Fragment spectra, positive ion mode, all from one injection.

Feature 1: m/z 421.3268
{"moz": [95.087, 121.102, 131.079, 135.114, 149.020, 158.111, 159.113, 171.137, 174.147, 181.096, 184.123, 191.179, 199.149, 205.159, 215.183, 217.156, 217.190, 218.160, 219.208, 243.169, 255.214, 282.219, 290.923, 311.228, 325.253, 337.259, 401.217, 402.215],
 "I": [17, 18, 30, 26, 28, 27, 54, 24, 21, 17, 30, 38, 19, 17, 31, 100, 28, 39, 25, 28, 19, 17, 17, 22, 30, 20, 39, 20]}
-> Tentative composition C24H46NaO4+. Another ion of the same compound would help confirm this. Retention time: 8.8 min.

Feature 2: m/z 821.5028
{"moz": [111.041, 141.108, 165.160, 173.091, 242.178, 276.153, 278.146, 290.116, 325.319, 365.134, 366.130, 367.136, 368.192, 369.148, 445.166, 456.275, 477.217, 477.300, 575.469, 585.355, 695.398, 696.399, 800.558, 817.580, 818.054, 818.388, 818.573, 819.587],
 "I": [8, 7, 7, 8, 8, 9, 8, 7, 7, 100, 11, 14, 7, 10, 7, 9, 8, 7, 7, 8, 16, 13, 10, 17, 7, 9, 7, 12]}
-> C43H74NaO13+; most likely C43H74O13 as [M+Na]+. No structure assigned. Another ion of the same compound would help confirm this. Confidence 0.73. Retention time: 9.1 min.
Peak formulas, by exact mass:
- m/z 575.469 C36H63O5+
- m/z 173.091 C10H14NaO+
- m/z 111.041 C4H8NaO2+

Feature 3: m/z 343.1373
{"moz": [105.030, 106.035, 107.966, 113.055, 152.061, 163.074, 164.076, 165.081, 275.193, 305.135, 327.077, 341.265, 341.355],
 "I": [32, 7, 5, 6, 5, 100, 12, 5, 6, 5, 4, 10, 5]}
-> Tentative composition C16H23O8+. A better scan would help confirm this. Confidence 0.74. Retention time: 9.1 min.
Peak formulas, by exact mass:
- m/z 163.074 C10H11O2+

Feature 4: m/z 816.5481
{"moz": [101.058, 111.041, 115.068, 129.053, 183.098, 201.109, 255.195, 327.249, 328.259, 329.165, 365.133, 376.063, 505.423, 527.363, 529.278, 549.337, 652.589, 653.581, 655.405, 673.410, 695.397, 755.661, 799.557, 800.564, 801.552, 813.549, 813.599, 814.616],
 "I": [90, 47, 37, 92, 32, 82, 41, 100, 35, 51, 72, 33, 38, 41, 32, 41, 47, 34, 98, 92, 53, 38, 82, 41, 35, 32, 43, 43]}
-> Tentative composition C43H78NO13+. A better scan would help confirm this. Confidence 0.77. Retention time: 9.1 min.
Peak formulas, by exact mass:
- m/z 673.410 C35H61O12+
- m/z 655.405 C35H59O11+
- m/z 529.278 C23H45O13+
- m/z 505.423 C32H57O4+
- m/z 327.249 C19H35O4+
- m/z 255.195 C15H27O3+
- m/z 201.109 C10H17O4+
- m/z 183.098 C10H15O3+
- m/z 129.053 C6H9O3+
- m/z 101.058 C5H9O2+

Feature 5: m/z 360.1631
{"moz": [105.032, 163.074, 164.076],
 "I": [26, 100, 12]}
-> Tentative composition C16H26NO8+. A better scan would help confirm this. Confidence 0.58. Retention time: 9.4 min.
Peak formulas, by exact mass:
- m/z 163.074 C10H11O2+
- m/z 105.032 C7H5O+

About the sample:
Organism or sample type: Homo sapiens
Mass spectrometer: maXis
Preparation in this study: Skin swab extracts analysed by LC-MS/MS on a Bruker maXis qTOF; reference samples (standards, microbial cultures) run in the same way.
Sample: material: skin swab
Study: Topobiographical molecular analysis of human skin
